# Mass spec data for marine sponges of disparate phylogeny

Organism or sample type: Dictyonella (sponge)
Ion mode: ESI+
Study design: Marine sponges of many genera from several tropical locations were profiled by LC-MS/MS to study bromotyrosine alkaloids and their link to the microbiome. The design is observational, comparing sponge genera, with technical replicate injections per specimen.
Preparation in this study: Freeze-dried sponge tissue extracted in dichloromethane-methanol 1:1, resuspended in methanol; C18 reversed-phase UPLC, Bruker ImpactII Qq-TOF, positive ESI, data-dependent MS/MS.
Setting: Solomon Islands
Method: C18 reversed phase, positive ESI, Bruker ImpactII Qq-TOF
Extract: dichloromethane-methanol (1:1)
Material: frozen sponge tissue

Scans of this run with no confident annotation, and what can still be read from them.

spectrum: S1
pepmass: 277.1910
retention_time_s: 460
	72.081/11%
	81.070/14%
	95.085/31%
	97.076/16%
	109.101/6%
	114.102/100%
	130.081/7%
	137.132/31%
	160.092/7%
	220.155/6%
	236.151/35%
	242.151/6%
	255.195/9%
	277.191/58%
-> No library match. Formula: undetermined. Small ions: 109.101 C8H13+, 97.076 C5H9N2+, 95.085 C7H11+, 81.070 C6H9+, 72.081 C4H10N+.

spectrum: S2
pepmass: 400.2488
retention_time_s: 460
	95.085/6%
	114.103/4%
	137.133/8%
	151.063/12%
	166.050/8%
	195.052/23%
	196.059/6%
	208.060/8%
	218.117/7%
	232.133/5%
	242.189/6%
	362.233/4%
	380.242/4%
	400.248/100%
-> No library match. Candidate ion formulas, none certain: C24H34NO4+, score 0.73. Top candidate: [M+H]+ of C24H33NO4. If C24H34NO4+: main product ions: 362.233 C21H32NO4+, 242.189 C17H24N+, 232.133 C14H18NO2+, 218.117 C13H16NO2+, 208.060 C10H10NO4+, 196.059 C9H10NO4+, 166.050 C8H8NO3+, 95.085 C7H11+.

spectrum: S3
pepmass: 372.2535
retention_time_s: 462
	81.070/3% [C6H9+]
	95.085/7% [C7H11+]
	114.102/6%
	137.132/11%
	151.063/13%
	152.070/11% [C8H10NO2+]
	164.071/18% [C9H10NO2+]
	165.077/7%
	234.112/6% [C13H16NO3+]
	236.128/10% [C13H18NO3+]
	372.253/100% [precursor]
-> Ion C23H34NO3+, likely [M+H]+ of C23H33NO3; structure open. Confidence 0.80.
Structure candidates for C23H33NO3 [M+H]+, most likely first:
  CC1=CCCC2C1(C)CCC(C)C2(C)CC1=CC(=O)C=C(NCCO)C1=O 18%
  CC1=CCCC2C1(C)CCC(C)C2(C)CC1=CC(=O)C(NCCO)=CC1=O 15%
  something else 67%

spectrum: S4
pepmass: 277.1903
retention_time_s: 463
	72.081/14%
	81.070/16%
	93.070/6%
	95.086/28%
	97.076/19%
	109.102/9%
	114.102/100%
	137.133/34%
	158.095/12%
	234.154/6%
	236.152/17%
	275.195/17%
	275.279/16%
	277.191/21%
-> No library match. Formula: undetermined. Small ions: 109.102 C8H13+, 97.076 C5H9N2+, 95.086 C7H11+, 93.070 C7H9+, 81.070 C6H9+, 72.081 C4H10N+.

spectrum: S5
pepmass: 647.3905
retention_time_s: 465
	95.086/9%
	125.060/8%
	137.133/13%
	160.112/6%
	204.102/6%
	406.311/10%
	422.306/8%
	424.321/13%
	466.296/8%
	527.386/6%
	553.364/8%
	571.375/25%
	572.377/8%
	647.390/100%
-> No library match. Candidate ion formulas, none certain: C35H55N2O9+, score 0.23. Small ions: 160.112 C11H14N+, 95.086 C7H11+.

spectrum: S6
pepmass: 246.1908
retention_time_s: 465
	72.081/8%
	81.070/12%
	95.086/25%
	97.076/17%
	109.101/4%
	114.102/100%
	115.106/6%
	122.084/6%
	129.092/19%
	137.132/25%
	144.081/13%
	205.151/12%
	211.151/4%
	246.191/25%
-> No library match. Formula: undetermined. Small ions: 97.076 C5H9N2+.

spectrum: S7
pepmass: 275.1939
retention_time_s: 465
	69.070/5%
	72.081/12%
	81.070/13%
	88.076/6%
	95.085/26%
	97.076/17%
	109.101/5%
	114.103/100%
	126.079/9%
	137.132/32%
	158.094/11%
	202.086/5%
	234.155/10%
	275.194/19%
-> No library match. Formula: undetermined. Small ions: 72.081 C4H10N+, 69.070 C5H9+.

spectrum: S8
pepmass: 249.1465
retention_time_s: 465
	81.070/8% [C6H9+]
	95.086/11% [C7H11+]
	97.076/11%
	114.103/51%
	115.105/7%
	137.133/13%
	138.135/6%
	249.146/100% [precursor]
-> Tentative composition C15H21O3+. A better scan would help confirm this. Confidence 0.83.
Structure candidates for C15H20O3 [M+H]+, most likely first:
  Haageanolide, C=C1C(=O)OC2C=C(C)CCC=C(C)C(O)CC12 14%
  Ivalin, C=C1C(=O)OC2CC3(C)CC(O)CC(=C)C3CC12 4%
  Tamaulipin A, C=C1C(=O)OC2C=C(C)CC(O)C=C(C)CCC12 3%
  something else 79%

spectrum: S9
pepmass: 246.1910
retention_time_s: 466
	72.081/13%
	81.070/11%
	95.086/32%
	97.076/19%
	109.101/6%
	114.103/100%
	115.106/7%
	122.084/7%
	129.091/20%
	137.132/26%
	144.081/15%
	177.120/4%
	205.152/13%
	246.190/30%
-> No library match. Formula: undetermined. Small ions: 97.076 C5H9N2+.

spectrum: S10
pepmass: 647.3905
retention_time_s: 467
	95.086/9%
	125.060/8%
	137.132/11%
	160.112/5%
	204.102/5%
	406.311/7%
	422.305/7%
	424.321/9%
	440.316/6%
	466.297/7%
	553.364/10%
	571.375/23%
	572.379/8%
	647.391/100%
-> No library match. Candidate ion formulas, none certain: C35H55N2O9+, score 0.23. Small ions: 160.112 C11H14N+, 95.086 C7H11+.

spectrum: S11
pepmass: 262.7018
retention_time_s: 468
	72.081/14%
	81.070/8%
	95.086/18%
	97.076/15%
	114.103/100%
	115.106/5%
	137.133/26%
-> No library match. Formula: undetermined.

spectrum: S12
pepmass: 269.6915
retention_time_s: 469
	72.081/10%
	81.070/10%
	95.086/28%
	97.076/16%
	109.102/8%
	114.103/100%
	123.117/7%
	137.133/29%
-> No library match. Formula: undetermined.

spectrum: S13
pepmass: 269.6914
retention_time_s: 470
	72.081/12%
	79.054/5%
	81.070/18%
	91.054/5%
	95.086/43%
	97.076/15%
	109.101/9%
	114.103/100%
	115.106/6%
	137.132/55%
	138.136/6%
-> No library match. Formula: undetermined.

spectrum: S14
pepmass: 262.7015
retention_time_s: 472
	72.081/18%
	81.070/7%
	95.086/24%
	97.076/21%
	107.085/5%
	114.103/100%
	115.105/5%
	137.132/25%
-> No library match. Formula: undetermined.

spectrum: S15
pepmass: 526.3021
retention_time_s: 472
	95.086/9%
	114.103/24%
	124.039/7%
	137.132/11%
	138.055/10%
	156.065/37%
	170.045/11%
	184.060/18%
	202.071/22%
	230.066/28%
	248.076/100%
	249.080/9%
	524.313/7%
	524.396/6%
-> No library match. Candidate ion formulas, none certain: C27H44NO9+, score 0.62. If C27H44NO9+: fragments: 248.076 C9H14NO7+, 230.066 C9H12NO6+, 202.071 C8H12NO5+, 184.060 C8H10NO4+, 170.045 C7H8NO4+, 156.065 C7H10NO3+, 138.055 C7H8NO2+, 124.039 C6H6NO2+, 95.086 C7H11+.

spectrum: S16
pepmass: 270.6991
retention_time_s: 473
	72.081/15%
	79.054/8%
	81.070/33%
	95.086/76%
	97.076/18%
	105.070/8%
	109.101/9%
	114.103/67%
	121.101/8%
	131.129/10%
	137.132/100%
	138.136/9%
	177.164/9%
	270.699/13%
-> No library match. Formula: undetermined.

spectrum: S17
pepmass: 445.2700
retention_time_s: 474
	83.049/11% [C5H7O+]
	95.086/6% [C7H11+]
	133.089/4%
	137.132/7%
	148.112/100% [C10H14N+]
	149.115/11%
	170.117/53% [C9H16NO2+]
	171.121/6%
	252.159/44% [C14H22NO3+]
	253.162/8%
	445.269/51% [precursor]
-> Tentative composition C25H37N2O5+. Confidence 0.66.

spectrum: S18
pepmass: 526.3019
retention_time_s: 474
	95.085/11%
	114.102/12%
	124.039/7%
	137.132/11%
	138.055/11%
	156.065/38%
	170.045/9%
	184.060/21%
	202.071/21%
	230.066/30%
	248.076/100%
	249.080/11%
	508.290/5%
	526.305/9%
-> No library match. Candidate ion formulas, none certain: C27H44NO9+, score 0.83. If C27H44NO9+: peaks explained: 508.290 C27H42NO8+, 248.076 C9H14NO7+, 230.066 C9H12NO6+, 202.071 C8H12NO5+, 184.060 C8H10NO4+, 170.045 C7H8NO4+, 156.065 C7H10NO3+, 138.055 C7H8NO2+, 124.039 C6H6NO2+, 95.085 C7H11+.

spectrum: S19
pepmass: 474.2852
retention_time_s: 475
	95.086/4% [C7H11+]
	137.133/6%
	164.070/19% [C9H10NO2+]
	204.066/3% [C11H10NO3+]
	209.069/5%
	210.076/3% [C10H12NO4+]
	222.076/18% [C11H12NO4+]
	223.084/26%
	224.089/3%
	232.133/3% [C14H18NO2+]
	428.280/33% [C26H38NO4+]
	429.283/10%
	456.276/6% [C27H38NO5+]
	474.285/100% [precursor]
-> Ion C27H40NO6+, likely [M+H]+ of C27H39NO6; structure open. Confidence 0.83.

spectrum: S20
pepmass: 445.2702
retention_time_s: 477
	83.049/10% [C5H7O+]
	95.086/13% [C7H11+]
	114.103/6%
	137.133/17%
	148.112/100% [C10H14N+]
	149.115/11%
	170.118/52% [C9H16NO2+]
	171.121/5%
	252.160/46% [C14H22NO3+]
	253.164/6%
	296.202/5% [C20H26NO+]
	443.244/7%
	443.290/6%
	445.270/49% [precursor]
-> Tentative composition C25H37N2O5+. Confidence 0.66.

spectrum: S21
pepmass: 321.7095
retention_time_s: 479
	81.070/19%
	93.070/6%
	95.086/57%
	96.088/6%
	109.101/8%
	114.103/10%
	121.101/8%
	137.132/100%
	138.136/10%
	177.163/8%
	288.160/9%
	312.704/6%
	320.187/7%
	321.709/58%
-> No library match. Formula: undetermined. Small ions: 121.101 C9H13+, 109.101 C8H13+, 95.086 C7H11+, 93.070 C7H9+, 81.070 C6H9+.

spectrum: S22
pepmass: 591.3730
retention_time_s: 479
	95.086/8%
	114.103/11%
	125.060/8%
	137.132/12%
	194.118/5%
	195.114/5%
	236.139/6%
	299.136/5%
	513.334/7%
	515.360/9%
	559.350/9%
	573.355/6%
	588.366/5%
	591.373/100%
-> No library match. Formula: undetermined. Precursor loses CH4O to 559.350. Small ions: 95.086 C7H11+.

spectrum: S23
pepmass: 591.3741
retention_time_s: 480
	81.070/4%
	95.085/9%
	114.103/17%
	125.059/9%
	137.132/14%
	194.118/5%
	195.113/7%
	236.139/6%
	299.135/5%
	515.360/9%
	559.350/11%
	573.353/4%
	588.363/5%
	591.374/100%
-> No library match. Candidate ion formulas, none certain: C31H51N4O7+, score 0.24. Precursor loses CH4O to 559.350. Small ions: 95.085 C7H11+, 81.070 C6H9+.

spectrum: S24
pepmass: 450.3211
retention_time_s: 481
	81.070/25% [C6H9+]
	95.086/56% [C7H11+]
	107.085/7% [C8H11+]
	109.101/18% [C8H13+]
	114.102/7%
	137.132/70%
	138.055/7% [C7H8NO2+]
	138.136/7%
	172.061/7% [C7H10NO4+]
	220.133/23% [C13H18NO2+]
	356.259/8% [C23H34NO2+]
	434.289/9% [C25H40NO5+]
	448.305/76%
	450.321/100% [precursor]
-> Ion formula C26H44NO5+; adduct and structure open. Confidence 0.99.

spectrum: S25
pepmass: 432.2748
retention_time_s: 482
	81.070/6% [C6H9+]
	95.085/17% [C7H11+]
	109.101/8% [C8H13+]
	122.060/25% [C7H8NO+]
	137.132/16%
	138.055/6% [C7H8NO2+]
	167.058/8%
	180.066/20% [C9H10NO3+]
	225.063/22%
	386.269/22% [C24H36NO3+]
	414.263/10% [C25H36NO4+]
	430.259/32%
	430.294/22%
	432.274/100% [precursor]
-> Ion C25H38NO5+, likely [M+H]+ of C25H37NO5; structure open. Confidence 0.95.

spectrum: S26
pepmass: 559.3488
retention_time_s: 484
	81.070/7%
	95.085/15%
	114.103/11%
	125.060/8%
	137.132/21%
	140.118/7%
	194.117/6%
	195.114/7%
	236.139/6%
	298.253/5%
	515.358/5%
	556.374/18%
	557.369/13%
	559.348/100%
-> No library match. Formula: undetermined. Precursor loses CO2 to 515.358. Small ions: 95.085 C7H11+, 81.070 C6H9+.

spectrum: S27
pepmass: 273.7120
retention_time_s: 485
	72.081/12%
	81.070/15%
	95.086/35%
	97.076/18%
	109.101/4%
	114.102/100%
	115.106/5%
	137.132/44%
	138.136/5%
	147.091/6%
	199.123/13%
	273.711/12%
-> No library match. Formula: undetermined. Small ions: 72.081 C4H10N+.

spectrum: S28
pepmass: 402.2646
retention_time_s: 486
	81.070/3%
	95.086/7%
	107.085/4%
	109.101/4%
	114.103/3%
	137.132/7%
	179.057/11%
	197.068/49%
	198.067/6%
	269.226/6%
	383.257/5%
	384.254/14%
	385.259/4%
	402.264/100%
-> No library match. Candidate ion formulas, none certain: C24H36NO4+, score 0.83. Top candidate: [M+H]+ of C24H35NO4. If C24H36NO4+: assigned ions: 384.254 C24H34NO3+, 269.226 C20H29+, 109.101 C8H13+, 107.085 C8H11+, 95.086 C7H11+, 81.070 C6H9+. Precursor loses H2O to 384.254.

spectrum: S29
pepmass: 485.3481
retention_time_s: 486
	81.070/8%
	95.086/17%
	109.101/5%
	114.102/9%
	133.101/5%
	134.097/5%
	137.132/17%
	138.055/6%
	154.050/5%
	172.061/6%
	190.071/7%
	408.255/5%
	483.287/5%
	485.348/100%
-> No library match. Formula: undetermined. Small ions: 134.097 C9H12N+, 133.101 C10H13+, 109.101 C8H13+, 95.086 C7H11+, 81.070 C6H9+.
